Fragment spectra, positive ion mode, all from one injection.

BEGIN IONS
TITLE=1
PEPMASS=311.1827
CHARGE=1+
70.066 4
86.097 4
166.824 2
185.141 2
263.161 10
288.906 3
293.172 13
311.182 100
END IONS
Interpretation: Mass differences fit H2O to 293.172. Low-mass fragments fit 86.097 C5H12N+, 70.066 C4H8N+. Often a marker: 86.097 (leucine or isoleucine immonium), 70.066 (proline immonium); isomers are possible. Observed at 2.6 min.

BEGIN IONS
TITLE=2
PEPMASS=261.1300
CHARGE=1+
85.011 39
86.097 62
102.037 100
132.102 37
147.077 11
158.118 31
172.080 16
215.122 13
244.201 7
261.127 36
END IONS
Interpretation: Not annotated. Observed at 2.4 min.

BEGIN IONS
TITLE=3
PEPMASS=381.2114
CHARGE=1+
84.010 6
86.097 14 C5H12N+
129.102 8 C6H13N2O+
155.043 63 C4H8N2NaO3+
175.097 6
222.122 10 C9H17N3NaO2+ loss of C7H13NO3
268.126 81 C10H19N3NaO4+ loss of C6H11NO
318.205 6
381.212 100 C16H30N4NaO5+ precursor
END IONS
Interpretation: Ion C16H30N4NaO5+, likely [M+Na]+ of C16H30N4O5; structure open. (p = 0.71). Observed at 2.6 min.

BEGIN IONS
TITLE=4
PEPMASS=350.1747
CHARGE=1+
54.898 2
56.050 3
70.066 5 C4H8N+
72.081 3
86.096 13 C5H12N+
87.055 17 C3H7N2O+
104.053 12 C4H10NS+
111.027 3
131.061 3
143.081 100 C6H11N2O2+
144.085 4
191.085 57 C7H15N2O2S+ loss of C7H13NO3
219.080 15 C8H15N2O3S+ loss of C6H13NO2
291.206 3
END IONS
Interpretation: Ion C14H28N3O5S+, likely [M+H]+ of C14H27N3O5S; structure open. (p = 0.99). Observed at 2.4 min.
Ranked candidates for C14H27N3O5S [M+H]+: Ser-Met-Leu, CSCCC(NC(=O)C(N)CO)C(=O)NC(CC(C)C)C(=O)O (0.20); Ser-Met-Ile, CCC(C)C(NC(=O)C(CCSC)NC(=O)C(N)CO)C(=O)O (0.10); not listed (0.70)

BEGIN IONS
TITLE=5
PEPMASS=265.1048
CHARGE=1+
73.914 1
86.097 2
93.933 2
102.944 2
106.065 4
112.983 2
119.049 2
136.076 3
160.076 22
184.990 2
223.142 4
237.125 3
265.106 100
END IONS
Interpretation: Best ion formula, uncertain: C12H18NaO5+. This ion alone may not settle the call. Observed at 2.7 min.

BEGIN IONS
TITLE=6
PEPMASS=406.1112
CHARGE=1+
72.081 5 C4H10N+
85.000 5
86.097 16 C5H12N+
244.058 20 C11H11NNaO4+ loss of C6H10O5
285.321 5
406.111 100 C17H21NNaO9+ precursor
END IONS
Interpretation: Ion C17H21NNaO9+, likely [M+Na]+ of C17H21NO9; structure open. This ion alone may not settle the call. (p = 0.74). Observed at 2.5 min.

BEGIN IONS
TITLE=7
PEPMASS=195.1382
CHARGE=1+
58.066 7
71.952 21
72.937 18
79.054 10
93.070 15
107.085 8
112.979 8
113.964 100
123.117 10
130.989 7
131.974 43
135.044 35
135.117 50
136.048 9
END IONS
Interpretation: Ion C12H19O2+, likely [M+H]+ of C12H18O2; structure open. Some main peaks are unassigned, so the spectrum may be mixed. Observed at 2.7 min.

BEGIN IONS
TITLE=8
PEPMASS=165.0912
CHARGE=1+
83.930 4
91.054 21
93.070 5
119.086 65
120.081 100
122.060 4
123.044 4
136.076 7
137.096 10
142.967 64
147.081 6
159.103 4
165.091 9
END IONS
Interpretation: Mass differences fit CH2O2 to 119.086. Low-mass fragments fit 137.096 C9H13O+, 136.076 C8H10NO+, 120.081 C8H10N+, 119.086 C9H11+, 93.070 C7H9+, 91.054 C7H7+. Often a marker: 120.081 (phenylalanine immonium), 91.054 (benzyl or tropylium); isomers are possible. Observed at 2.8 min.

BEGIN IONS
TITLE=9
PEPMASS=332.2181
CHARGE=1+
60.045 4
63.930 2
86.097 39 C5H12N+
87.055 11 C3H7N2O+
128.107 8 C7H14NO+
132.102 6 C6H14NO2+
156.103 2
173.129 100 C8H17N2O2+ loss of C7H13NO3
174.132 4
201.123 17 C9H17N2O3+ loss of C6H13NO2
END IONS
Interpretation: [M+H]+ of C15H29N3O5; a weak lead is Ser-Ile-Leu, CCC(C)C(NC(=O)C(N)CO)C(=O)NC(CC(C)C)C(=O)O or something close to it. Likely class: Carboxylic acids and derivatives. (p = 0.51). Observed at 2.8 min.
Ranked candidates for C15H29N3O5 [M+H]+: Ser-Ile-Ile, CCC(C)C(NC(=O)C(NC(=O)C(N)CO)C(C)CC)C(=O)O (0.16); Ser-Ile-Leu, CCC(C)C(NC(=O)C(N)CO)C(=O)NC(CC(C)C)C(=O)O (0.10); Ser-Leu-Leu, CC(C)CC(NC(=O)C(CC(C)C)NC(=O)C(N)CO)C(=O)O (0.04); Ser-Leu-Ile, CCC(C)C(NC(=O)C(CC(C)C)NC(=O)C(N)CO)C(=O)O (0.04); not listed (0.66)

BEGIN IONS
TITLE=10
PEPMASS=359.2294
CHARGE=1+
70.066 14 C4H8N+
86.097 88 C5H12N+
104.053 5
129.103 3
130.088 3
132.102 5 C6H14NO2+
141.102 18 C7H13N2O+
155.118 24 C8H15N2O+
183.113 29 C9H15N2O2+ loss of C7H16N2O3
200.139 100 C9H18N3O2+ loss of C7H13NO3
201.143 3
228.135 13
229.155 12 C11H21N2O3+ loss of C5H10N2O2
309.123 3
END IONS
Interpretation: [M+H]+ of C16H30N4O5; a weak lead is Asn-Ile-Leu, CCC(C)C(NC(=O)C(N)CC(N)=O)C(=O)NC(CC(C)C)C(=O)O or something close to it. Likely class: Polypeptides. (p = 0.52). Observed at 2.6 min.

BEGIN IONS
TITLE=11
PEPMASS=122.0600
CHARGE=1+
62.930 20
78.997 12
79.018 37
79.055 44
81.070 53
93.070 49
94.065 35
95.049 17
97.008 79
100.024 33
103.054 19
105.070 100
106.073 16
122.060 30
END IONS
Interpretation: Composition C7H8NO+; not identified further. Observed at 2.6 min.

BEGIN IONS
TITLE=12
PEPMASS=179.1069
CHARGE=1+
56.965 10
91.054 21 C7H7+ loss of C4H8O2
97.991 4
105.070 7 C8H9+ loss of C3H6O2
116.002 4
117.070 5 C9H9+ loss of C2H6O2
119.049 4
119.086 100 C9H11+ loss of C2H4O2
120.089 6
133.101 30 C10H13+ loss of CH2O2
135.080 3
137.096 11 C9H13O+ loss of C2H2O
161.096 15 C11H13O+ loss of H2O
179.106 22 C11H15O2+ precursor
END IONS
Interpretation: Ion C11H15O2+, likely [M+H]+ of C11H14O2; structure open. (p = 0.78). Observed at 2.7 min.

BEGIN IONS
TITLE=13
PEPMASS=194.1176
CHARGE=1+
58.066 23 C3H8N+ loss of C8H8O2
71.952 7
91.054 1
105.070 1
107.049 2
111.968 6
129.979 2
130.989 2
133.101 16 C10H13+ loss of CH3NO2
134.105 3
135.044 66 C8H7O2+ loss of C3H9N
147.117 2
175.112 2
194.117 100 C11H16NO2+ precursor
END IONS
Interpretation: [M]+ of C11H16NO2; best candidate, uncertain: (4-carboxyphenyl)methyl-trimethylazanium, C[N+](C)(C)Cc1ccc(C(=O)O)cc1. (p = 0.55). Observed at 2.6 min.
Ranked candidates for C11H16NO2 [M]+: (4-carboxyphenyl)methyl-trimethylazanium, C[N+](C)(C)Cc1ccc(C(=O)O)cc1 (0.55); (3-carboxyphenyl)methyl-trimethylazanium, C[N+](C)(C)Cc1cccc(C(=O)O)c1 (0.06); not listed (0.39)

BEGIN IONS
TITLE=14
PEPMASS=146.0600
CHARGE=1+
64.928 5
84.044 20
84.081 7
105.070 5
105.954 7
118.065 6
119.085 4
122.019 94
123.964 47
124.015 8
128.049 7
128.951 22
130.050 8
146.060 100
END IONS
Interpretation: Composition C9H8NO+; not identified further. Some main peaks are unassigned, so the spectrum may be mixed. Observed at 2.5 min.

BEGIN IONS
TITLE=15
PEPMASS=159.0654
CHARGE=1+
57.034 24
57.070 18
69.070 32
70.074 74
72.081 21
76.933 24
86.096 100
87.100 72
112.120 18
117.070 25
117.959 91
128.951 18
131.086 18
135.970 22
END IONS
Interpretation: Low-mass fragments fit 69.070 C5H9+, 57.070 C4H9+, 57.034 C3H5O+. Observed at 2.8 min.

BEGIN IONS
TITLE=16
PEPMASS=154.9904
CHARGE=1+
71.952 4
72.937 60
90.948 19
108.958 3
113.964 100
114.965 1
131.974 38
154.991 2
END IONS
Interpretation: Reads as inorganic or metal-containing ion. (p = 0.80). Observed at 2.5 min.

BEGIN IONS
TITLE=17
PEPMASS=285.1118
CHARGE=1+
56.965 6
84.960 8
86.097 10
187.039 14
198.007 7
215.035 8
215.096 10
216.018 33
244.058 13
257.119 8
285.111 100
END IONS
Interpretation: Probably not a sample metabolite as such: calcium adduct ion, CaC11H21N2O4+. (p = 0.69). Observed at 2.8 min.

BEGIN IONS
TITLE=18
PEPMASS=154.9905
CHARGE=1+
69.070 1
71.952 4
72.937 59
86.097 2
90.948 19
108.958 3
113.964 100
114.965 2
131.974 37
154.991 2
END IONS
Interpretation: Reads as inorganic or metal-containing ion. (p = 0.80). Observed at 2.8 min.

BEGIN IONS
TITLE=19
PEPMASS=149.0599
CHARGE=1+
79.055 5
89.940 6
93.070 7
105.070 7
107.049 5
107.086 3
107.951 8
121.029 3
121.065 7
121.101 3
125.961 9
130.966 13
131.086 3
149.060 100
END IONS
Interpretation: Best ion formula, uncertain: C9H9O2+. Observed at 2.7 min.

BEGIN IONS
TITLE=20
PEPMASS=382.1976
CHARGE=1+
86.097 11 C5H12N+
87.055 11 C3H7N2O+
110.072 2
121.135 2
132.102 3
135.068 2
136.076 39 C8H10NO+
160.076 3
178.086 9 C10H12NO2+
188.943 2
214.001 2
223.108 100 C11H15N2O3+ loss of C7H13NO3
224.111 8
251.102 10 C12H15N2O4+ loss of C6H13NO2
END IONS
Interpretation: [M+H]+ of C18H27N3O6; a weak lead is Ser-Tyr-Ile, CCC(C)C(NC(=O)C(Cc1ccc(O)cc1)NC(=O)C(N)CO)C(=O)O or something close to it. Likely class: Polypeptides. (p = 0.52). Observed at 2.4 min.
Ranked candidates for C18H27N3O6 [M+H]+: Ser-Tyr-Ile, CCC(C)C(NC(=O)C(Cc1ccc(O)cc1)NC(=O)C(N)CO)C(=O)O (0.18); Ser-Tyr-Leu, CC(C)CC(NC(=O)C(Cc1ccc(O)cc1)NC(=O)C(N)CO)C(=O)O (0.13); not listed (0.69)

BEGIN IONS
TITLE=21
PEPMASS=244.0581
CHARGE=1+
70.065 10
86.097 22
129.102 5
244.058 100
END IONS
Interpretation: Composition C11H11NNaO4+; not identified further. This ion alone may not settle the call. Observed at 2.8 min.

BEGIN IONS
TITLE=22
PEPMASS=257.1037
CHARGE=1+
115.087 3
140.068 19
186.103 47 C11H12N3+ loss of C2HNO2
187.879 3
214.098 27 C12H12N3O+ loss of HNCO
257.104 100 C13H13N4O2+ precursor
END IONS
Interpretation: [M+H]+ of C13H12N4O2, probably Lumiflavin, Cc1cc2nc3c(O)nc(=O)nc-3n(C)c2cc1C. (p = 0.81). Observed at 2.9 min.
Ranked candidates for C13H12N4O2 [M+H]+: Lumiflavin, Cc1cc2nc3c(O)nc(=O)nc-3n(C)c2cc1C (0.81); not listed (0.19)

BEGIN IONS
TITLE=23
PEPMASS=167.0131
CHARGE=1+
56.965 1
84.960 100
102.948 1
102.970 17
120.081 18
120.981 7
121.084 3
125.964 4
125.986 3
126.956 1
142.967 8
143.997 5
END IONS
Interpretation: Probably not a sample metabolite as such: calcium adduct ion, CaC5H7N2O2+. (p = 0.86). Observed at 2.8 min.

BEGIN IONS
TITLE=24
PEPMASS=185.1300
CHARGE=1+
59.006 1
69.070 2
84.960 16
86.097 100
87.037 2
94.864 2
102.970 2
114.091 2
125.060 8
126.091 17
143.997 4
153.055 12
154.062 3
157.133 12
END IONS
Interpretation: Low-mass fragments fit 126.091 C7H12NO+, 125.060 C7H9O2+, 86.097 C5H12N+. Often a marker: 86.097 (leucine or isoleucine immonium); isomers are possible. Observed at 2.7 min.

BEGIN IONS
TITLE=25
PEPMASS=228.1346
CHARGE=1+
69.070 5 C5H9+ loss of C5H9N3O3
70.065 11 C4H8N+ loss of C6H10N2O3
86.097 100 C5H12N+ loss of C5H6N2O3
87.056 10 C3H7N2O+ loss of C7H11NO2
87.100 3
96.081 3
97.028 2
98.024 8 C4H4NO2+ loss of C6H14N2O
138.091 5 C8H12NO+ loss of C2H6N2O2
141.102 29 C7H13N2O+ loss of C3H5NO2
155.118 35 C8H15N2O+ loss of C2H3NO2
157.061 17 C6H9N2O3+ loss of C4H9N
183.113 17 C9H15N2O2+ loss of CH3NO
200.139 25 C9H18N3O2+ loss of CO
END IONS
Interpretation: Best ion formula, uncertain: C10H18N3O3+. This ion alone may not settle the call. (p = 0.63). Observed at 2.6 min.

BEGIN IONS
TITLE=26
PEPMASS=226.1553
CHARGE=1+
71.086 2
86.060 1
97.028 2
113.071 11 C5H9N2O+ loss of C6H11NO
114.055 2
129.066 1
156.077 100 C6H10N3O2+ loss of C5H10
157.061 22
157.080 4
226.156 2 C11H20N3O2+ precursor
END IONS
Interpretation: Ion C11H20N3O2+, likely [M+H]+ of C11H19N3O2; structure open. A better scan would help confirm this. (p = 0.79). Observed at 2.6 min.
Ranked candidates for C11H19N3O2 [M+H]+: CCCC(C)C1(CC)C(=N)NC(O)=NC1=O (0.27); not listed (0.73)

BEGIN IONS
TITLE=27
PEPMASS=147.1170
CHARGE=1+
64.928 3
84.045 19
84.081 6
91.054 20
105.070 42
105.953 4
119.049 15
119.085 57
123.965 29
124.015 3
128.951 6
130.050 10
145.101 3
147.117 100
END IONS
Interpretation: Mass differences fit C2H4 to 119.085, C3H6 to 105.070, C4H8 to 91.054. Low-mass fragments fit 145.101 C11H13+, 119.085 C9H11+, 105.070 C8H9+, 91.054 C7H7+. Often a marker: 91.054 (benzyl or tropylium); isomers are possible. Observed at 2.6 min.

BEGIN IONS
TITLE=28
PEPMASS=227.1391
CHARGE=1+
70.030 5 C3H4NO+ loss of C8H15NO2
72.885 5
74.993 5
86.060 8 C4H8NO+ loss of C7H11NO2
86.097 52 C5H12N+ loss of C6H7NO3
97.029 27 C5H5O2+ loss of C6H14N2O
114.056 7 C5H8NO2+ loss of C6H11NO
129.066 9 C5H9N2O2+ loss of C6H10O
155.119 6
156.077 12
157.061 100 C6H9N2O3+ loss of C5H10
181.981 6
183.116 6
187.040 13
END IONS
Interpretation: [M+H]+ of C11H18N2O3; a weak lead is pentobarbital, CCCC(C)C1(CC)C(=O)NC(=O)NC1=O or something close to it. (p = 0.61). Observed at 2.8 min.
Ranked candidates for C11H18N2O3 [M+H]+: pentobarbital, CCCC(C)C1(CC)C(=O)NC(=O)NC1=O (0.42); 5-ethyl-5-pentan-3-yl-1,3-diazinane-2,4,6-trione, CCC(CC)C1(CC)C(=O)NC(=O)NC1=O (0.11); 5-ethyl-1-pentan-2-yl-1,3-diazinane-2,4,6-trione, CCCC(C)N1C(=O)NC(=O)C(CC)C1=O (0.04); 5-ethyl-5-(3-methylbutan-2-yl)-1,3-diazinane-2,4,6-trione, CCC1(C(C)C(C)C)C(=O)NC(=O)NC1=O (0.04); not listed (0.39)

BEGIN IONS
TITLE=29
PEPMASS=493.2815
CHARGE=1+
70.065 31 C4H8N+
86.097 25 C5H12N+
98.097 13 C6H12N+
112.112 13 C7H14N+
119.049 27 C8H7O+
155.118 62 C8H15N2O+
212.176 11 C11H22N3O+
214.192 13 C11H24N3O+
229.203 12 C11H25N4O+
251.070 33 C16H11O3+
265.085 57 C17H13O3+
279.133 14 C14H19N2O4+
419.192 9
493.280 100 C28H37N4O4+ precursor
END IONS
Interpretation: [M+H]+ of C28H36N4O4; a weak lead is O=C1C2c3cc(ccc3OC2c2ccc(O)cc2)C2CC(O)=NCCCN1CCCCNCCCN2 or something close to it. (p = 0.51). Observed at 2.7 min.
Ranked candidates for C28H36N4O4 [M+H]+: O=C1C2c3cc(ccc3OC2c2ccc(O)cc2)C2CC(O)=NCCCN1CCCCNCCCN2 (0.37); O=C1CC2NCCCCNCCCN(CCCN1)C(=O)C1c3cc2ccc3OC1c1ccc(O)cc1 (0.08); O=C1CC2NCCCNCCCCN(CCCN1)C(=O)C=Cc1ccc(O)c(c1)Oc1ccc2cc1 (0.08); O=C1CC2NCCCNCCCCN(CCCN1)C(=O)C1c3c(cccc32)OC1c1ccc(O)cc1 (0.06); not listed (0.41)

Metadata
Organism or sample type: Rattus
Acquired on: Q Exactive
Preparation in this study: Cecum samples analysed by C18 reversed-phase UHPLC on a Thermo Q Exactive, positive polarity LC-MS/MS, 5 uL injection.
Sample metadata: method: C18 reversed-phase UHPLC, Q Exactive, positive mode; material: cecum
Title: SEED - Rat Cecum
Tags: SEED, CMI, rat, cecum
